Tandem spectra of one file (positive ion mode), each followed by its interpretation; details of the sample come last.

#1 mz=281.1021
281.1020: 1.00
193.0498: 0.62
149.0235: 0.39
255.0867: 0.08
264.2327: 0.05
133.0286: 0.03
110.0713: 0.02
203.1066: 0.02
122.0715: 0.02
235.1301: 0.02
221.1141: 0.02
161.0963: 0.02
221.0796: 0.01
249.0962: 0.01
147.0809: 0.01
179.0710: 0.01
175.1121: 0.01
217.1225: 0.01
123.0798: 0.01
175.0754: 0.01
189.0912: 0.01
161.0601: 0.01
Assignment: Best ion formula, uncertain: C14H17O6+. Elutes at 475 s.
Chance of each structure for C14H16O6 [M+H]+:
O=C1OCCOCCOCCOC(=O)c2cccc1c2 0.26
O=C1OCCOCCOCCOC(=O)c2ccccc21 (in silico) 0.03
not listed 0.71
Fragment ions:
133.0286 = C8H5O2+ (C6H12O4 lost)
149.0235 = C8H5O3+ (C6H12O3 lost)
193.0498 = C10H9O4+ (C4H8O2 lost)
255.0867 = C12H15O6+ (C2H2 lost)
281.1020 = C14H17O6+ (precursor)

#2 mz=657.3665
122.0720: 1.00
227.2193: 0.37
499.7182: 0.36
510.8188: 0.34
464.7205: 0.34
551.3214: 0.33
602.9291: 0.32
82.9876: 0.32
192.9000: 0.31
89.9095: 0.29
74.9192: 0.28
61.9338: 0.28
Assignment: Best ion formula, uncertain: C28H58NaO15+. Another ion of the same compound would help confirm this. Elutes at 451 s.

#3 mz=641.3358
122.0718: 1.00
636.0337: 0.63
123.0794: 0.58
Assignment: The ion is C27H54NaO15+. Another ion of the same compound would help confirm this. Elutes at 502 s.

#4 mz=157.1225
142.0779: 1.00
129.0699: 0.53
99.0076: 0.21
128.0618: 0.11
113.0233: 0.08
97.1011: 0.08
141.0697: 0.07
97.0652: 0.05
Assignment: C9H17O2+; most likely C9H16O2 as [M+H]+. No structure assigned. Elutes at 571 s.

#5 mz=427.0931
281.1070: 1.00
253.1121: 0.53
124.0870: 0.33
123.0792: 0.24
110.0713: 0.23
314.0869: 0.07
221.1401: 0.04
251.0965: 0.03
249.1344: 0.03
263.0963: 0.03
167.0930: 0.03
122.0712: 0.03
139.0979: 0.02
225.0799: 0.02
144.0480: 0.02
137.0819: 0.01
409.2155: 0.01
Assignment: Low-mass fragments fit 124.0870 C6H10N3+, 110.0713 C5H8N3+. Often a marker: 110.0713 (histidine immonium); isomers are possible. Candidate ion formulas, none certain: C16H19N4O8S+ (98% of fragment height). Elutes at 480 s.

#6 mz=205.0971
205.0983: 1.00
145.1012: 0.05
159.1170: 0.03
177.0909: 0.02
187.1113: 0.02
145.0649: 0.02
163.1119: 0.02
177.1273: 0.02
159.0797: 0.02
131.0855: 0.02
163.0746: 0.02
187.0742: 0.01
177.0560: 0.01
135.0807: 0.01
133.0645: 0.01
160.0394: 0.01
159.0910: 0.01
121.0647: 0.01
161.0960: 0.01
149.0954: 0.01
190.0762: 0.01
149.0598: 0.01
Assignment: The ion is C11H13N2O2+. Elutes at 476 s.

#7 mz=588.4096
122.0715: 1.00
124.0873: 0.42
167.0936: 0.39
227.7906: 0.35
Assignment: Tentatively O=C1CCCCCNC(=O)CCCCCNC(=O)CCCCCNC(=O)CCCCCNC(=O)CCCCCN1 (C30H55N5O5, [M+Na]+). Another ion of the same compound would help confirm this. Elutes at 462 s.
Fragment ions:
122.0715 = C6H8N3+
124.0873 = C6H10N3+
167.0936 = C7H11N4O+

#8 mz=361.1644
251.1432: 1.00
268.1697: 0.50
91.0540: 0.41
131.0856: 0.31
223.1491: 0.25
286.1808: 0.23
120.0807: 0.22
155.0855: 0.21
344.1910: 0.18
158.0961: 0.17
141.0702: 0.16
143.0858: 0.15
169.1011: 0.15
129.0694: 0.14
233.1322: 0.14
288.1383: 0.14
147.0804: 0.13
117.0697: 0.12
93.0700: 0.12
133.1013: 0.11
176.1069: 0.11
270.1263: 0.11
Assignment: Low-mass fragments fit 169.1011 C13H13+, 158.0961 C11H12N+, 155.0855 C12H11+, 143.0858 C11H11+, 141.0702 C11H9+, 133.1013 C10H13+, 131.0856 C10H11+, 129.0694 C10H9+, 120.0807 C8H10N+, 117.0697 C9H9+, 93.0700 C7H9+, 91.0540 C7H7+. Often a marker: 120.0807 (phenylalanine immonium), 91.0540 (benzyl or tropylium); isomers are possible. Elutes at 619 s.

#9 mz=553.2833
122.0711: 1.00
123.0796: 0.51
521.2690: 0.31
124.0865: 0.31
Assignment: Tentatively COC(=O)COCCOCCOCCOCCOCCOCCOCCOCCOCCOCCO (C23H46O13, [M+Na]+). Class: Carboxylic acids and derivatives. Another ion of the same compound would help confirm this. Elutes at 425 s.
Fragment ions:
123.0796 = C8H11O+

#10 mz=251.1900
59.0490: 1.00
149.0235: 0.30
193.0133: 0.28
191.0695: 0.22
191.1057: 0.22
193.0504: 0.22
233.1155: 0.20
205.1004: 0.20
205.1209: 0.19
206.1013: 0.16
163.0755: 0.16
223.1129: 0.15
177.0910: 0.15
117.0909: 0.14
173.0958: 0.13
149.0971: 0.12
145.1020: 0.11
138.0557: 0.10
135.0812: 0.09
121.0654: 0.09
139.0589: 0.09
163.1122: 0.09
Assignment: Low-mass fragments fit 59.0490 C3H7O+. Elutes at 407 s.

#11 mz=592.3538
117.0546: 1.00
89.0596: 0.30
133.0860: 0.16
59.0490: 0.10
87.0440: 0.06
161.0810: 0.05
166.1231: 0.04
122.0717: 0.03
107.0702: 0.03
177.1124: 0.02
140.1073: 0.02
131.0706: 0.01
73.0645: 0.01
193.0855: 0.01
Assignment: [M+NH4]+ of C25H50O14, probably COC(=O)COCCOCCOCCOCCOCCOCCOCCOCCOCCOCCOCCO. Class: Carboxylic acids and derivatives. Elutes at 448 s.
Chance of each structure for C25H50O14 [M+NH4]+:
COC(=O)COCCOCCOCCOCCOCCOCCOCCOCCOCCOCCOCCO 0.73
not listed 0.27
Fragment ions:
59.0490 = C3H7O+
87.0440 = C4H7O2+
89.0596 = C4H9O2+
117.0546 = C5H9O3+
133.0860 = C6H13O3+
161.0810 = C7H13O4+
166.1231 = C10H16NO+

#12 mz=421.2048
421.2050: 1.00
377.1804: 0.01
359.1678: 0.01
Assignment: The ion is C17H34NaO10+. Another ion of the same compound would help confirm this. Elutes at 382 s.

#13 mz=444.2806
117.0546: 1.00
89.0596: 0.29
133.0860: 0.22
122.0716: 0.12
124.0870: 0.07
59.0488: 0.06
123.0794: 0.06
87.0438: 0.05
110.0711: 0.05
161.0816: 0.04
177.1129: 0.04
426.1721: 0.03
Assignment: Tentatively CCOCCOCCOCCOCCOCCOCCOCCOCC(=O)OC (C19H38O10, [M+NH4]+). Class: Carboxylic acids and derivatives. Elutes at 337 s.
Chance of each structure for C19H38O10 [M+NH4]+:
CCOCCOCCOCCOCCOCCOCCOCCOCC(=O)OC 0.52
CCOC(=O)CCOCCOCCOCCOCCOCCOCCOCCO 0.04
not listed 0.44
Fragment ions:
59.0488 = C3H7O+
87.0438 = C4H7O2+
89.0596 = C4H9O2+
117.0546 = C5H9O3+
133.0860 = C6H13O3+
161.0816 = C7H13O4+

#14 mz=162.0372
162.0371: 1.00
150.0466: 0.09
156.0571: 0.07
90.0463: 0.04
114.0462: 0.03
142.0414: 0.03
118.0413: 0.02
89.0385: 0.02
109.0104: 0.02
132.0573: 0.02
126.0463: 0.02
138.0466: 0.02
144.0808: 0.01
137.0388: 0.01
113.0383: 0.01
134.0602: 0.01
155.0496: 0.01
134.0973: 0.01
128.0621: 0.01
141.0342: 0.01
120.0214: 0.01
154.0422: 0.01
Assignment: The ion is C9H8NS+. Possibly formed in the source. Elutes at 547 s.

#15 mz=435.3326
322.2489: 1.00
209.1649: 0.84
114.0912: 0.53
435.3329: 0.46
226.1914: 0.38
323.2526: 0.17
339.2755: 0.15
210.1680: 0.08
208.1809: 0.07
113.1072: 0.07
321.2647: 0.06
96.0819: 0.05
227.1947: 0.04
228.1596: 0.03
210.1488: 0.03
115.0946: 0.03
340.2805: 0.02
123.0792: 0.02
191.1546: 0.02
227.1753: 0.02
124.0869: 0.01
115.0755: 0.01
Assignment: Best ion formula, uncertain: C24H43N4O3+. Elutes at 371 s.
Fragment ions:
113.1072 = C6H13N2+
114.0912 = C6H12NO+
208.1809 = C12H22N3+
209.1649 = C12H21N2O+
226.1914 = C12H24N3O+
321.2647 = C18H33N4O+ (C6H10O2 lost)
322.2489 = C18H32N3O2+ (C6H11NO lost)
339.2755 = C18H35N4O2+ (C6H8O lost)
435.3329 = C24H43N4O3+ (precursor)

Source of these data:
Source given for the study: environmental samples
Acquired on: Q Exactive
Preparation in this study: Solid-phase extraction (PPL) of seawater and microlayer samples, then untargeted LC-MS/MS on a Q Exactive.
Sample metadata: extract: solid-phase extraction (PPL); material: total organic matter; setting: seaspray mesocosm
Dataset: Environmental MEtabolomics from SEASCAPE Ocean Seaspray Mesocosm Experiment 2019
